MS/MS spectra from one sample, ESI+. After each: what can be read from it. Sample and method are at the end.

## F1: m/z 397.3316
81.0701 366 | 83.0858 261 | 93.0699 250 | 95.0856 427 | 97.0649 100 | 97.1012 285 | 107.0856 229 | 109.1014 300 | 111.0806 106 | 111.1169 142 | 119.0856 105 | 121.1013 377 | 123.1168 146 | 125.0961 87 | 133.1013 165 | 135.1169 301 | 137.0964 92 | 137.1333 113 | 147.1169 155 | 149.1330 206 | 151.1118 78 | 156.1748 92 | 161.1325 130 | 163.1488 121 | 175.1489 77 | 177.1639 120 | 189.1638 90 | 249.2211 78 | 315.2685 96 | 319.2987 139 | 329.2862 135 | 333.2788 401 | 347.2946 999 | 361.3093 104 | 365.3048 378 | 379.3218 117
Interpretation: C24H45O4+; most likely C24H44O4 as [M+H]+. No structure assigned. Likely class: Fatty Acyls. Eluted at 11.3 min.
Peak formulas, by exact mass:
- 81.0701 C6H9+
- 83.0858 C6H11+
- 93.0699 C7H9+
- 95.0856 C7H11+
- 97.0649 C6H9O+
- 97.1012 C7H13+
- 107.0856 C8H11+
- 109.1014 C8H13+
- 111.0806 C7H11O+
- 111.1169 C8H15+
- 119.0856 C9H11+
- 121.1013 C9H13+
- 123.1168 C9H15+
- 125.0961 C8H13O+
- 133.1013 C10H13+
- 135.1169 C10H15+
- 137.0964 C9H13O+
- 137.1333 C10H17+
- 147.1169 C11H15+
- 149.1330 C11H17+
- 151.1118 C10H15O+
- 161.1325 C12H17+
- 163.1488 C12H19+
- 175.1489 C13H19+
- 177.1639 C13H21+
- 189.1638 C14H21+
- 249.2211 C17H29O+
- 315.2685 C22H35O+
- 319.2987 C22H39O+
- 333.2788 C22H37O2+
- 347.2946 C23H39O2+
- 361.3093 C24H41O2+
- 365.3048 C23H41O3+
- 379.3218 C24H43O3+

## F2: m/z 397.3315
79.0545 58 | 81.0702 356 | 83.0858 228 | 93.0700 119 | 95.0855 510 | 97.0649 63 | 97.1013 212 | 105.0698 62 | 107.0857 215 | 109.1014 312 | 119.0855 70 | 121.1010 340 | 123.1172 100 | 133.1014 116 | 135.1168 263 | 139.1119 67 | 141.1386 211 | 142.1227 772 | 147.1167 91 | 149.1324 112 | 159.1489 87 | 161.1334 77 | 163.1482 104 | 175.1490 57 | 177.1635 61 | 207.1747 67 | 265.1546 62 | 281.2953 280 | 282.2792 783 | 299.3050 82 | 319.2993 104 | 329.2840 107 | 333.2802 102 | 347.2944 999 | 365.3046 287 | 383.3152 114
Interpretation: C24H45O4+; most likely C24H44O4 as [M+H]+. No structure assigned. A better scan would help confirm this. Eluted at 11.5 min.
Peak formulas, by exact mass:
- 79.0545 C6H7+
- 81.0702 C6H9+
- 83.0858 C6H11+
- 93.0700 C7H9+
- 95.0855 C7H11+
- 97.0649 C6H9O+
- 97.1013 C7H13+
- 105.0698 C8H9+
- 107.0857 C8H11+
- 109.1014 C8H13+
- 119.0855 C9H11+
- 121.1010 C9H13+
- 123.1172 C9H15+
- 133.1014 C10H13+
- 135.1168 C10H15+
- 139.1119 C9H15O+
- 147.1167 C11H15+
- 149.1324 C11H17+
- 161.1334 C12H17+
- 163.1482 C12H19+
- 175.1490 C13H19+
- 177.1635 C13H21+
- 207.1747 C14H23O+
- 319.2993 C22H39O+
- 329.2840 C23H37O+
- 333.2802 C22H37O2+
- 347.2944 C23H39O2+
- 365.3046 C23H41O3+
- 383.3152 C23H43O4+

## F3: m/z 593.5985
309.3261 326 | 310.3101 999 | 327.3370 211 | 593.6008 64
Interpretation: [M+H]+ of C38H76N2O2; probably CCCCCCCCCCCCCCCCCC(=O)NCCNC(=O)CCCCCCCCCCCCCCCCC or a near isomer. Likely class: Fatty Acyls. Eluted at 11.6 min.
Peak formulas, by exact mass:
- 309.3261 C20H41N2+
- 310.3101 C20H40NO+
- 327.3370 C20H43N2O+
- 593.6008 C38H77N2O2+ precursor
Structure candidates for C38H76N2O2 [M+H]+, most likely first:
- CCCCCCCCCCCCCCCCCC(=O)NCCNC(=O)CCCCCCCCCCCCCCCCC 0.75
- something else 0.25

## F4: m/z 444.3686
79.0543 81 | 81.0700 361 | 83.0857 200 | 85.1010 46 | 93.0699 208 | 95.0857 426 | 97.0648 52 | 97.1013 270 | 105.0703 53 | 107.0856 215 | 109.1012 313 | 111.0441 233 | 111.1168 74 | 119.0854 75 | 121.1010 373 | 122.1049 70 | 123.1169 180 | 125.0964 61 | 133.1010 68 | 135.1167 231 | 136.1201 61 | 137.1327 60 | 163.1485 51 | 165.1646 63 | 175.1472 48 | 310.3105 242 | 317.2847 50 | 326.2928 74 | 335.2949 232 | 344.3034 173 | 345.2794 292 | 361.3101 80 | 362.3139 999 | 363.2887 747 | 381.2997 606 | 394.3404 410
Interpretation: Tentative composition C25H50NO5+. Eluted at 11.7 min.
Peak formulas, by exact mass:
- 79.0543 C6H7+
- 81.0700 C6H9+
- 83.0857 C6H11+
- 85.1010 C6H13+
- 93.0699 C7H9+
- 95.0857 C7H11+
- 97.0648 C6H9O+
- 97.1013 C7H13+
- 105.0703 C8H9+
- 107.0856 C8H11+
- 109.1012 C8H13+
- 111.0441 C6H7O2+
- 111.1168 C8H15+
- 119.0854 C9H11+
- 121.1010 C9H13+
- 123.1169 C9H15+
- 125.0964 C8H13O+
- 133.1010 C10H13+
- 135.1167 C10H15+
- 137.1327 C10H17+
- 163.1485 C12H19+
- 165.1646 C12H21+
- 175.1472 C13H19+
- 310.3105 C20H40NO+
- 317.2847 C22H37O+
- 335.2949 C22H39O2+
- 345.2794 C23H37O2+
- 361.3101 C24H41O2+
- 363.2887 C23H39O3+
- 381.2997 C23H41O4+

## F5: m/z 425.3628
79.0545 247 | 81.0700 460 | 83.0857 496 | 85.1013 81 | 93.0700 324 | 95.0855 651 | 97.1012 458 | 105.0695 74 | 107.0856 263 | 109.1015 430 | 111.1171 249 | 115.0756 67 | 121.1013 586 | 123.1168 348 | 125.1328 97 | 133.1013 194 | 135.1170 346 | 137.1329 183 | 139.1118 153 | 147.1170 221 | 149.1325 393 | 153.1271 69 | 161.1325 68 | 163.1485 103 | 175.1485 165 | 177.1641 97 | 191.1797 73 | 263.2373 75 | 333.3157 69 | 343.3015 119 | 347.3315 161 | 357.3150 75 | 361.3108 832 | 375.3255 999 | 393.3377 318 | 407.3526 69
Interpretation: Tentatively dimethyl tetracos-12-enedioate, COC(=O)CCCCCCCCCCC=CCCCCCCCCCCC(=O)OC or a related isomer (C26H48O4, [M+H]+). Likely class: Fatty Acyls. Eluted at 11.7 min.
Peak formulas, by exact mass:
- 79.0545 C6H7+
- 81.0700 C6H9+
- 83.0857 C6H11+
- 85.1013 C6H13+
- 93.0700 C7H9+
- 95.0855 C7H11+
- 97.1012 C7H13+
- 105.0695 C8H9+
- 107.0856 C8H11+
- 109.1015 C8H13+
- 111.1171 C8H15+
- 115.0756 C6H11O2+
- 121.1013 C9H13+
- 123.1168 C9H15+
- 125.1328 C9H17+
- 133.1013 C10H13+
- 135.1170 C10H15+
- 137.1329 C10H17+
- 139.1118 C9H15O+
- 147.1170 C11H15+
- 149.1325 C11H17+
- 153.1271 C10H17O+
- 161.1325 C12H17+
- 163.1485 C12H19+
- 175.1485 C13H19+
- 177.1641 C13H21+
- 191.1797 C14H23+
- 263.2373 C18H31O+
- 333.3157 C23H41O+
- 347.3315 C24H43O+
- 357.3150 C25H41O+
- 361.3108 C24H41O2+
- 375.3255 C25H43O2+
- 393.3377 C25H45O3+
- 407.3526 C26H47O3+
Structure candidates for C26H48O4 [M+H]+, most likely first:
- dimethyl tetracos-12-enedioate, COC(=O)CCCCCCCCCCC=CCCCCCCCCCCC(=O)OC 0.35
- something else 0.65

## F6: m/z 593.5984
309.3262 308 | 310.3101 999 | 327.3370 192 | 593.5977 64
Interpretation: [M+H]+ of C38H76N2O2; probably CCCCCCCCCCCCCCCCCC(=O)NCCNC(=O)CCCCCCCCCCCCCCCCC or a near isomer. Likely class: Fatty Acyls. Eluted at 11.7 min.
Peak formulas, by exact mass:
- 309.3262 C20H41N2+
- 310.3101 C20H40NO+
- 327.3370 C20H43N2O+
- 593.5977 C38H77N2O2+ precursor
Structure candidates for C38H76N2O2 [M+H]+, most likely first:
- CCCCCCCCCCCCCCCCCC(=O)NCCNC(=O)CCCCCCCCCCCCCCCCC 0.75
- something else 0.25

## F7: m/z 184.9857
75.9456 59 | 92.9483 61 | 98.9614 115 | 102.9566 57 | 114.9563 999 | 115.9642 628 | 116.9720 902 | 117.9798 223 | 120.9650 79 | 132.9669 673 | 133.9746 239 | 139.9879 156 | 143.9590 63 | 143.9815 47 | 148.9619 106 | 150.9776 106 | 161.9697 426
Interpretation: Likely inorganic or metal-containing ion. Eluted at 11.8 min.

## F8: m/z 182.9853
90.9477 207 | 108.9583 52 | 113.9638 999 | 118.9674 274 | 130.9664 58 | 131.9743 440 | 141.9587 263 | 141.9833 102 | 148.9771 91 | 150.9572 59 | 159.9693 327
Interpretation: Probably not a sample metabolite as such: iron adduct ion, FeC5H7N2O2+. Eluted at 11.8 min.

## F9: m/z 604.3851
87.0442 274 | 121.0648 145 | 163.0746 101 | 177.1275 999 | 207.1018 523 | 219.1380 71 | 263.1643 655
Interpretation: [M+NH4]+ of C34H50O8, probably Cc1cc(CCC(=O)OCCOCCOCCOC(=O)CCc2cc(C)c(O)c(C(C)(C)C)c2)cc(C(C)(C)C)c1O. Likely class: Benzene and substituted derivatives. Eluted at 11.9 min.
Peak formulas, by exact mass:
- 87.0442 C4H7O2+
- 121.0648 C8H9O+
- 163.0746 C10H11O2+
- 177.1275 C12H17O+ (*Cc1cc(C)c(O)c(C(C)(C)C)c1)
- 207.1018 C12H15O3+
- 219.1380 C14H19O2+ (*C(=O)CCc1cc(C)c(O)c(C(C)(C)C)c1)
- 263.1643 C16H23O3+ (*CCOC(=O)CCc1cc(C)c(O)c(C(C)(C)C)c1)
Structure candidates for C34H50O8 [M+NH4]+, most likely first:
- Cc1cc(CCC(=O)OCCOCCOCCOC(=O)CCc2cc(C)c(O)c(C(C)(C)C)c2)cc(C(C)(C)C)c1O 0.85
- something else 0.15

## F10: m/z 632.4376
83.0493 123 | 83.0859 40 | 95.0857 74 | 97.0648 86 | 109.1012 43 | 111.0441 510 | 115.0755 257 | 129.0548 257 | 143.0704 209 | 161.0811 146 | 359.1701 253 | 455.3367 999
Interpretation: Tentatively CCCCCCCCCCCCCCCC(=O)OCC(COC(=O)CCCCC(=O)OC)OC(=O)CCCCC(=O)OC or a related isomer (C33H58O10, [M+NH4]+). Likely class: Glycerolipids. Eluted at 11.9 min.
Peak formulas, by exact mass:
- 83.0493 C5H7O+
- 83.0859 C6H11+
- 95.0857 C7H11+
- 97.0648 C6H9O+
- 109.1012 C8H13+
- 111.0441 C6H7O2+
- 115.0755 C6H11O2+
- 129.0548 C6H9O3+
- 143.0704 C7H11O3+
- 161.0811 C7H13O4+
- 359.1701 C17H27O8+
- 455.3367 C26H47O6+
Structure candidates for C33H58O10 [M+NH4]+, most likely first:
- CCCCCCCCCCCCCCCC(=O)OCC(COC(=O)CCCCC(=O)OC)OC(=O)CCCCC(=O)OC 0.13
- C=C(CCCCCCCCCCCCCC)OOCC(COC(=O)CCCCC(=O)OC)OC(=O)CCCCC(=O)OC 0.07
- something else 0.80

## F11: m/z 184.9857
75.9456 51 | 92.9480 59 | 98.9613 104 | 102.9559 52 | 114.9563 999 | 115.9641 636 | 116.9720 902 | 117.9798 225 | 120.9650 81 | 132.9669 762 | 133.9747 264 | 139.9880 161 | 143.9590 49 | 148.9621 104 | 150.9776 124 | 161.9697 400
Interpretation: Likely inorganic or metal-containing ion. Eluted at 11.9 min.

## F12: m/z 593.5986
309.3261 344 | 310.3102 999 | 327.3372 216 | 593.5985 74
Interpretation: [M+H]+ of C38H76N2O2; probably CCCCCCCCCCCCCCCCCC(=O)NCCNC(=O)CCCCCCCCCCCCCCCCC or a near isomer. Likely class: Fatty Acyls. Eluted at 11.9 min.
Peak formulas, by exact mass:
- 309.3261 C20H41N2+
- 310.3102 C20H40NO+
- 327.3372 C20H43N2O+
- 593.5985 C38H77N2O2+ precursor
Structure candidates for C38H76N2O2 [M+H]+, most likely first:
- CCCCCCCCCCCCCCCCCC(=O)NCCNC(=O)CCCCCCCCCCCCCCCCC 0.75
- something else 0.25

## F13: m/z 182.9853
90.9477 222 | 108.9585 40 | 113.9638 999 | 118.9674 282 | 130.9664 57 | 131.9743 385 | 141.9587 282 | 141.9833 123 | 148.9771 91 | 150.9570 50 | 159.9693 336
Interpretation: Probably not a sample metabolite as such: iron adduct ion, FeC5H7N2O2+. Eluted at 11.9 min.

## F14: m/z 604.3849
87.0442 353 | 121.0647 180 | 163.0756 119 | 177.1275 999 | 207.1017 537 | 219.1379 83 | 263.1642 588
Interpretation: [M+NH4]+ of C34H50O8, probably Cc1cc(CCC(=O)OCCOCCOCCOC(=O)CCc2cc(C)c(O)c(C(C)(C)C)c2)cc(C(C)(C)C)c1O. Likely class: Benzene and substituted derivatives. Eluted at 12.0 min.
Peak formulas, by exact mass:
- 87.0442 C4H7O2+
- 121.0647 C8H9O+
- 163.0756 C10H11O2+
- 177.1275 C12H17O+ (*Cc1cc(C)c(O)c(C(C)(C)C)c1)
- 207.1017 C12H15O3+
- 219.1379 C14H19O2+ (*C(=O)CCc1cc(C)c(O)c(C(C)(C)C)c1)
- 263.1642 C16H23O3+ (*CCOC(=O)CCc1cc(C)c(O)c(C(C)(C)C)c1)
Structure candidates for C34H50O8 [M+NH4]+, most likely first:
- Cc1cc(CCC(=O)OCCOCCOCCOC(=O)CCc2cc(C)c(O)c(C(C)(C)C)c2)cc(C(C)(C)C)c1O 0.85
- something else 0.15

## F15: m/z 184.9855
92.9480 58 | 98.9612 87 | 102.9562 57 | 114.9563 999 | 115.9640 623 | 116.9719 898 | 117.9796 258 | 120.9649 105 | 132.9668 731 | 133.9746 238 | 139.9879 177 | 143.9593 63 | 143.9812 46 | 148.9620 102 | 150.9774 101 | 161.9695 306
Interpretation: Likely inorganic or metal-containing ion. Eluted at 12.0 min.

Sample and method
Source given for the study: environmental samples
MS platform: Q Exactive
Method: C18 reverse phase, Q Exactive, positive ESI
Extract: solid phase extraction (PPL), methanol
Material: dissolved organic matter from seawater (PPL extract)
Study: Lab ETNP 2017 and 2018
Repository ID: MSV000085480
